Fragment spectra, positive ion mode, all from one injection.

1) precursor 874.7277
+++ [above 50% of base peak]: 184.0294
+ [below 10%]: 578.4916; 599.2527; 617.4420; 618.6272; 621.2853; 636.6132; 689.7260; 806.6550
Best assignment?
Ion formula C50H101NO8P+; adduct and structure open. This scan alone may not settle the call. Confidence 0.97. Elutes at 1557 s.
Fragment ions: 184.0294: C8H9O3P+•

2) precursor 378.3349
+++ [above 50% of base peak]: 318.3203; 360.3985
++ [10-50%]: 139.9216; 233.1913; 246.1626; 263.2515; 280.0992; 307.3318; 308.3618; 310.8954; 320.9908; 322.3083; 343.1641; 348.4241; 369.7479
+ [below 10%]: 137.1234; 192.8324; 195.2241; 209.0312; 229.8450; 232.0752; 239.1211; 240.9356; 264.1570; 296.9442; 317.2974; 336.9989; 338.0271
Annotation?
Ion formula C22H45NNaO2+; adduct and structure open. This ion alone may not settle the call. Some main peaks are unassigned, so the spectrum may be mixed. Elutes at 1558 s.

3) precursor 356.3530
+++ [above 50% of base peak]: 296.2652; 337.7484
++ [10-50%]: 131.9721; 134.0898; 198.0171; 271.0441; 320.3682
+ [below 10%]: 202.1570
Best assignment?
Ion formula C22H46NO2+; adduct and structure open. Some main peaks are unassigned, so the spectrum may be mixed. Elutes at 1561 s.

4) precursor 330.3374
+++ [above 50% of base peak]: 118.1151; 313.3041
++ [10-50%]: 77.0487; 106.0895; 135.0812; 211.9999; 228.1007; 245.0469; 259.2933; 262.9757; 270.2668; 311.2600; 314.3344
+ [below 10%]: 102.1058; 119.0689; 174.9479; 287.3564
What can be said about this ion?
Ion C20H44NO2+, likely [M+NH4]+ of C20H40O2; structure open. Some main peaks are unassigned, so the spectrum may be mixed. Elutes at 1564 s.

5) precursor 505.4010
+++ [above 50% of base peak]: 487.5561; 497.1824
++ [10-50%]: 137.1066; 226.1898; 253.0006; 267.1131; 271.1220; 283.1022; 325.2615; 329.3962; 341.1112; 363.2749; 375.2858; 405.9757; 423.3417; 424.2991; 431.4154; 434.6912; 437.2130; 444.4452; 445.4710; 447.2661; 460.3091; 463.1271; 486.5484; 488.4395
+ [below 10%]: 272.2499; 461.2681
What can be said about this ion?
Ion formula probably C30H53N2O4+. This scan alone may not settle the call. Some main peaks are unassigned, so the spectrum may be mixed. Elutes at 1567 s.

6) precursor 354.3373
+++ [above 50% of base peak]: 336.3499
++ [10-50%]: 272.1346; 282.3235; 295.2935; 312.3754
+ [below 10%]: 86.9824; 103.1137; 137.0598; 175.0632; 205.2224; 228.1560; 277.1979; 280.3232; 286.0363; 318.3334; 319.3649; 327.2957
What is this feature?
Ion formula probably C22H44NO2+. This scan alone may not settle the call. Some main peaks are unassigned, so the spectrum may be mixed. Elutes at 1570 s.

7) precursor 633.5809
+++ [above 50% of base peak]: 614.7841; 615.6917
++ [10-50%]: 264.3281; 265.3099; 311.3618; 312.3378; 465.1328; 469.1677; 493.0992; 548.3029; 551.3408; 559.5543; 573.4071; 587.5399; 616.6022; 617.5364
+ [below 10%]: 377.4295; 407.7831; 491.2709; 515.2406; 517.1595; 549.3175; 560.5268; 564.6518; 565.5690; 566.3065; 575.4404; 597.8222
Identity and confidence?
Ion formula probably C39H78NaO4+. This ion alone may not settle the call. Elutes at 1572 s.

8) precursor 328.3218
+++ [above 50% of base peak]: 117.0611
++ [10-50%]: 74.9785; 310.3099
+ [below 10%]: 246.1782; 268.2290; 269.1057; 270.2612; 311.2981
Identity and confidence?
Ion formula C20H42NO2+; adduct and structure open. Some main peaks are unassigned, so the spectrum may be mixed. Elutes at 1574 s.

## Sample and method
Organism or sample type: Homo sapiens
Mass spectrometer: LTQ Orbitrap Velos
Time: 48 h
Strain: HEK293T
Material: cells
Treatment: viral protein orf8 plasmid
Study: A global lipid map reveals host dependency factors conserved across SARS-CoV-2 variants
